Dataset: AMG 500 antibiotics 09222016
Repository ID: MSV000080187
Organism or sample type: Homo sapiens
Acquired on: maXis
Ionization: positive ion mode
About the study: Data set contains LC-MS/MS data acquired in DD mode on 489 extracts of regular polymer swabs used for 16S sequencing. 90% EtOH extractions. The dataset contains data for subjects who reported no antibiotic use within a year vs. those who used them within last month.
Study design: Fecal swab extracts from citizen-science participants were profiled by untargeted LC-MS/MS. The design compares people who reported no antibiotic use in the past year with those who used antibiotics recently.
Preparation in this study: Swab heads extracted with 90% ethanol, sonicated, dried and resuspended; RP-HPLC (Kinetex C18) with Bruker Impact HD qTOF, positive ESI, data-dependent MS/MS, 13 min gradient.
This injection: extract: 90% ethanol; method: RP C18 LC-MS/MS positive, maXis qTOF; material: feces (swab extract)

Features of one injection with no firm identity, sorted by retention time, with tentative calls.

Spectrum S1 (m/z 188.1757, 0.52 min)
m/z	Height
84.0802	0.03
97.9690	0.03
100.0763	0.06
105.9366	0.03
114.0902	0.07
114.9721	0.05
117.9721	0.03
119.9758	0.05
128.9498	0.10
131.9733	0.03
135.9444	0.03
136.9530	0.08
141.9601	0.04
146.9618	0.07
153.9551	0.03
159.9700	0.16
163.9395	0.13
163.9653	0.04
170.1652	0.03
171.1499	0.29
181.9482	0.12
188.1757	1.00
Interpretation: Likely formula C9H21N3O ([M+H]+, ion C9H22N3O+).

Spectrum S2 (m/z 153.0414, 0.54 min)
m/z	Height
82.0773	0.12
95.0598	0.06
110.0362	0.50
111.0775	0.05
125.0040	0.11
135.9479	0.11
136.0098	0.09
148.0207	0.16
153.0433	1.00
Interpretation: Mass differences fit HNCO to 110.0362. No formula scored well. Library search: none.

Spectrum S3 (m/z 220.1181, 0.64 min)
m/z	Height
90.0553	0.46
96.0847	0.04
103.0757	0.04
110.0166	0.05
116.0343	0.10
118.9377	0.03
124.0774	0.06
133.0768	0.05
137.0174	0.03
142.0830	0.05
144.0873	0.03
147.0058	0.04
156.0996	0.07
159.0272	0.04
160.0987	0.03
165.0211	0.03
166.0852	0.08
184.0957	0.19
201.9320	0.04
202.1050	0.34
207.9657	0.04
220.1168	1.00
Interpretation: Ion formula C9H18NO5+; adduct and structure open. This scan alone may not settle the call.

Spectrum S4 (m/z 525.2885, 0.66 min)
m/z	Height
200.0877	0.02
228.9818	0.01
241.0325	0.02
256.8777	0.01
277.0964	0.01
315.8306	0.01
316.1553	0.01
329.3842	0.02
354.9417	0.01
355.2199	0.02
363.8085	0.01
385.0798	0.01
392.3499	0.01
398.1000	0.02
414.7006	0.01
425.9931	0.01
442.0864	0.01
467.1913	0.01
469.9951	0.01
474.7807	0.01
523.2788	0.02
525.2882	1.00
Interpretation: Tentative composition C22H46NaO12+. This scan alone may not settle the call.

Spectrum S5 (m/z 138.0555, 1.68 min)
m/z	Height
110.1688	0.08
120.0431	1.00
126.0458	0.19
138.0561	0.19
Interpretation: Ion formula C7H8NO2+; adduct and structure open. This scan alone may not settle the call.

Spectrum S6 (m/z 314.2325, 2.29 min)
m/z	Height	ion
79.0538	0.12	C6H7+
81.0686	0.08
90.0909	0.08	C4H12NO+
93.0708	0.06	C7H9+
102.0920	0.30	C5H12NO+
106.1226	0.09
107.0739	0.07	C7H9N+•
115.0579	0.13
119.0861	0.13	C9H11+
123.1199	0.07
133.1024	0.29	C10H13+
159.0647	0.06	C7H11O4+
161.1319	0.57	C12H17+
169.0832	0.09
179.1407	0.14
180.1445	0.08
188.9233	0.09
217.9142	0.07
223.1372	0.06
239.1492	0.10
312.2208	0.40
314.2307	1.00	precursor
Interpretation: Tentative composition C17H32NO4+. Estimated probability 0.84.

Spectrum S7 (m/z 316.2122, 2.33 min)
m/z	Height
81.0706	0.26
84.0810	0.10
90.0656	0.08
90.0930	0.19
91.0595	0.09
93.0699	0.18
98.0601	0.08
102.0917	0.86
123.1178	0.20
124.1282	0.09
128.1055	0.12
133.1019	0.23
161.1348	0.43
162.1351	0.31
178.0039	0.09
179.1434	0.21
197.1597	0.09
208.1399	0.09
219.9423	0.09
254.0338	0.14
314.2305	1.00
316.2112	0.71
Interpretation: Tentative composition C16H30NO5+. This scan alone may not settle the call.

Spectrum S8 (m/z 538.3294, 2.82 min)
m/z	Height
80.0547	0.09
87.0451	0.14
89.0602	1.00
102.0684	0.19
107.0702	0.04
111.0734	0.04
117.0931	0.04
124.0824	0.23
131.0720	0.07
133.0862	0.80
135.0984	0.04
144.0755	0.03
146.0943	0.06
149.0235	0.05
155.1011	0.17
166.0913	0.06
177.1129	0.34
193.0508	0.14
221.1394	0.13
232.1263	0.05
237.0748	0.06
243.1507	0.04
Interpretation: By mass alone: 89.0602 C4H9O2+, 87.0451 C4H7O2+. Commonly read as 89.0602 (polyethylene glycol unit), though other structures fit. No formula scored well. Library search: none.

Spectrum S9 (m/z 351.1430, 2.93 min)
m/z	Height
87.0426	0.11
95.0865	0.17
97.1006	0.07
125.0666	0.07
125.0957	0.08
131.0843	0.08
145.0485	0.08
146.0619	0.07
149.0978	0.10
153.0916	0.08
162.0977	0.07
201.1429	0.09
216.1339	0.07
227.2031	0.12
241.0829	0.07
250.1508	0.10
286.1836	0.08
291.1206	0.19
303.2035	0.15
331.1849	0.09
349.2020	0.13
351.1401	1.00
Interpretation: Tentative composition C16H24NaO7+. This scan alone may not settle the call.

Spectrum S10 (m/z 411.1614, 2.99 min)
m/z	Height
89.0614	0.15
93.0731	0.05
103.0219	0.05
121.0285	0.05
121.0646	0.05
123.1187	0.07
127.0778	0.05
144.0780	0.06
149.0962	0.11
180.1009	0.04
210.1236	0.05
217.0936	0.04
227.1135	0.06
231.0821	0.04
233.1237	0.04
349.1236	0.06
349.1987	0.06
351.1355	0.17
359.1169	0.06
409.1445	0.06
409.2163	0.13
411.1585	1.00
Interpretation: No formula scored well. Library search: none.

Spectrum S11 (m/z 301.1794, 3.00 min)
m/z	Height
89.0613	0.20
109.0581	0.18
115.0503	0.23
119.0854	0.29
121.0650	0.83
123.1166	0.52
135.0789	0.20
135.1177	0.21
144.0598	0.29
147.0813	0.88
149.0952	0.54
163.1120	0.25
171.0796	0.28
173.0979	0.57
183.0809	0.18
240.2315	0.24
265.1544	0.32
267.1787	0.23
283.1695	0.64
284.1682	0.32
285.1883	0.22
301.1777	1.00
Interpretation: Mass differences fit H2O to 283.1695. By mass alone: 135.1177 C10H15+, 123.1166 C9H15+, 119.0854 C9H11+. No formula scored well. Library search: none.

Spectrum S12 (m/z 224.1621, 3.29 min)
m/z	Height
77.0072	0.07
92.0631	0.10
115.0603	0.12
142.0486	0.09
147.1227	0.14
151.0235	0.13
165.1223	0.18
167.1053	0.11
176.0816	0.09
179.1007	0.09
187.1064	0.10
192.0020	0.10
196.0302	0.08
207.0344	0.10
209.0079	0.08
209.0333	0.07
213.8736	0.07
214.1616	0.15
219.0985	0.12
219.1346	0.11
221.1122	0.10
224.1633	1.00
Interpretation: Ion formula C11H23NNaO2+; adduct and structure open. This ion alone may not settle the call.

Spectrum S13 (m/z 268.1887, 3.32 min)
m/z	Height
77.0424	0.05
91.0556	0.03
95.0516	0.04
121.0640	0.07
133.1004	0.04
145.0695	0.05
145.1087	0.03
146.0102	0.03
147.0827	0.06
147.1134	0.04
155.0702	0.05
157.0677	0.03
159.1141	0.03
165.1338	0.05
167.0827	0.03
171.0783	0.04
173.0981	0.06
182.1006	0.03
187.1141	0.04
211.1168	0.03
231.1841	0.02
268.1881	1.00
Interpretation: Ion formula C13H27NNaO3+; adduct and structure open. This ion alone may not settle the call.

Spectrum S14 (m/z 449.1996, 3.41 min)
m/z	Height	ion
91.0546	0.04	C7H7+
105.0685	0.02
115.0529	0.03
117.0697	0.11	C9H9+
132.0440	0.07	C8H6NO+
165.0695	0.04
182.0972	0.46	C13H12N+
183.1014	0.09
210.0918	0.23	C14H12NO+ from *C(C(N)=O)(c1ccccc1)c1ccccc1
211.0935	0.03
238.1229	1.00	C16H16NO+ from *CCC(C(N)=O)(c1ccccc1)c1ccccc1
239.1267	0.17
407.2178	0.02
431.1901	0.03
449.1993	0.92	precursor
Interpretation: Likely NC(=O)C(CCN1CCC(O)(c2ccc(Cl)cc2)CC1)(c1ccccc1)c1ccccc1 (C27H29ClN2O2, [M+H]+). Likely class: Benzene and substituted derivatives. Estimated probability 0.77.
Chance of each structure for C27H29ClN2O2 [M+H]+: 77% NC(=O)C(CCN1CCC(O)(c2ccc(Cl)cc2)CC1)(c1ccccc1)c1ccccc1 | 23% something else

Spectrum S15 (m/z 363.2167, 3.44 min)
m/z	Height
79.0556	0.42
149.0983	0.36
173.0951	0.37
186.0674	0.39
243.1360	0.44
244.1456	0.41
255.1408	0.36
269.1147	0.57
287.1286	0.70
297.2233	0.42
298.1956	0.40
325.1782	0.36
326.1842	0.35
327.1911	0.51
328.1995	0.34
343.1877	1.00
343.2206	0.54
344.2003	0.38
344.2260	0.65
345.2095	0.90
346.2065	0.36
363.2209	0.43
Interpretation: Tentative composition C21H31O5+. This scan alone may not settle the call.

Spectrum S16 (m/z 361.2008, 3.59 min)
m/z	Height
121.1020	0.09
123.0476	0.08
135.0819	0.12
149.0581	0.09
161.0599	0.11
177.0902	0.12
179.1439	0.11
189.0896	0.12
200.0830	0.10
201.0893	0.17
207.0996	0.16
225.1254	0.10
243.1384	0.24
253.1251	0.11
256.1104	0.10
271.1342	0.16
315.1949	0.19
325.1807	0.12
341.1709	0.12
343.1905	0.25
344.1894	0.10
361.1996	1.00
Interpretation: Ion formula C21H29O5+; adduct and structure open.

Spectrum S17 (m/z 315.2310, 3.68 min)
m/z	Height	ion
85.1013	0.15	C6H13+
91.0590	0.10
93.0726	0.09
95.0858	0.11	C7H11+
109.1048	0.10
113.0966	0.08	C7H13O+
117.0705	0.08	C9H9+
119.0868	0.17	C9H11+
121.0648	1.00	C8H9O+
121.1009	0.27	C9H13+
122.0674	0.12
124.0796	0.09
132.0531	0.09
135.0797	0.24	C9H11O+
137.0990	0.10
147.0795	0.12
151.0746	0.09	C9H11O2+
163.1525	0.35
175.1512	0.19
229.0811	0.09
256.1808	0.08
297.2274	0.24
Interpretation: Likely formula C21H30O2 ([M+H]+, ion C21H31O2+). Estimated probability 0.75.
Chance of each structure for C21H30O2 [M+H]+: 12% CC1CC2C3CCC4=CC(=O)C=CC4(C)C3CCC2(C)C1(C)O | 10% CCC1(O)CCC2C3CCC4=CC(=O)C=CC4(C)C3CCC21C | 10% CC12C=CC(=O)C=C1CCC1C2C(O)CC2(C)C1CCC2(C)C | 6% 17beta-Hydroxy-7alpha,17-dimethylandrosta-1,4-dien-3-one, CC1CC2=CC(=O)C=CC2(C)C2CCC3(C)C(CCC3(C)O)C12 | 62% something else

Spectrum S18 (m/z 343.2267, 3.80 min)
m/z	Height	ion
81.0670	0.09
93.0726	0.11
107.0849	0.17	C8H11+
109.1106	0.10
119.0863	0.21	C9H11+
120.0612	0.09
121.0648	1.00	C8H9O+
122.0672	0.17
135.0814	0.14	C9H11O+
135.1173	0.21	C10H15+
145.0990	0.11
149.0940	0.12
165.0894	0.14
189.0837	0.09
205.1586	0.10	C14H21O+
221.1458	0.13
267.1798	0.18
295.1668	0.08
308.1803	0.11
325.2097	0.15
326.2472	0.09
327.1601	0.09
Interpretation: Likely formula C22H30O3 ([M+H]+, ion C22H31O3+). Estimated probability 0.82.
Chance of each structure for C22H30O3 [M+H]+: 14% boldenone propionate, CCC(=O)OC1CCC2C3CCC4=CC(=O)C=CC4(C)C3CCC12C | 9% CC(=O)COC1CCC2C3CCC4=CC(=O)C=CC4(C)C3CCC12C | 8% 3-oxo-23,24-bisnorchola-1,4-dien-22-oate, CC(C(=O)O)C1CCC2C3CCC4=CC(=O)C=CC4(C)C3CCC12C | 4% CC(O)C(=O)C1CCC2C3CCC4=CC(=O)C=CC4(C)C3CCC12C | 3% CC12C=CC(=O)C=C1CCC1C2CCC2(C)C(CCC(=O)O)CCC12 | 62% something else

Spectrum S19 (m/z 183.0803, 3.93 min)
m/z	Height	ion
77.0381	0.09	C6H5+
85.0663	0.08
95.0450	0.09
105.0343	0.78	C7H5O+ (loss of C6H6)
106.0364	0.08
113.9651	0.05
123.0830	0.07
125.0929	0.11
165.9784	0.05
176.9740	0.08
183.0811	1.00	precursor
Interpretation: [M+H]+ of C13H10O; best candidate, uncertain: Benzophenone, O=C(c1ccccc1)c1ccccc1. The call may need more than this one scan. Estimated probability 0.60.
Chance of each structure for C13H10O [M+H]+: 60% Benzophenone, O=C(c1ccccc1)c1ccccc1 | 40% something else

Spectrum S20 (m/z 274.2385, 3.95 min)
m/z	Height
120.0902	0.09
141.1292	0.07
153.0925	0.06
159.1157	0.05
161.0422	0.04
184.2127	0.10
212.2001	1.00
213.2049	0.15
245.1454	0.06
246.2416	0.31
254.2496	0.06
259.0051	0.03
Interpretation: Ranked ion formulas (unconfirmed): C15H32NO3+, score 0.37. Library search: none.

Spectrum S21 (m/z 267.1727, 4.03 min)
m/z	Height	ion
80.9729	0.06	H2O3P+
98.9845	1.00	H4O4P+
99.0645	0.04
109.1015	0.13	C8H13+
131.0867	0.12	C10H11+
149.0967	0.07	C10H13O+
150.0533	0.04
153.0505	0.06
158.0752	0.05
178.0825	0.04
181.0964	0.04
189.1226	0.05
210.1298	0.07
218.1237	0.06
251.2012	0.07
265.1818	0.13
Interpretation: Likely formula C12H27O4P ([M+H]+, ion C12H28O4P+). Likely class: Organic phosphoric acids and derivatives. Estimated probability 0.79.
Chance of each structure for C12H27O4P [M+H]+: 8% Triisobutyl phosphate, CC(C)COP(=O)(OCC(C)C)OCC(C)C | 6% Tributyl phosphate, CCCCOP(=O)(OCCCC)OCCCC | 86% something else

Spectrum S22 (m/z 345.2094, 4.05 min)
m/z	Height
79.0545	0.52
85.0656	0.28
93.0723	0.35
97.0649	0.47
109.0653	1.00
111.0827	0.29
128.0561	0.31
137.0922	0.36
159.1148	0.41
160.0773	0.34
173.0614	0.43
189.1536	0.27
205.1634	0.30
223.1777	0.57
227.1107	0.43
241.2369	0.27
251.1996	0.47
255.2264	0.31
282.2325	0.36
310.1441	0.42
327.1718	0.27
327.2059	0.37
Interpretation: By mass alone: 109.0653 C7H9O+, 85.0656 C5H9O+, 79.0545 C6H7+. No formula scored well. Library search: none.
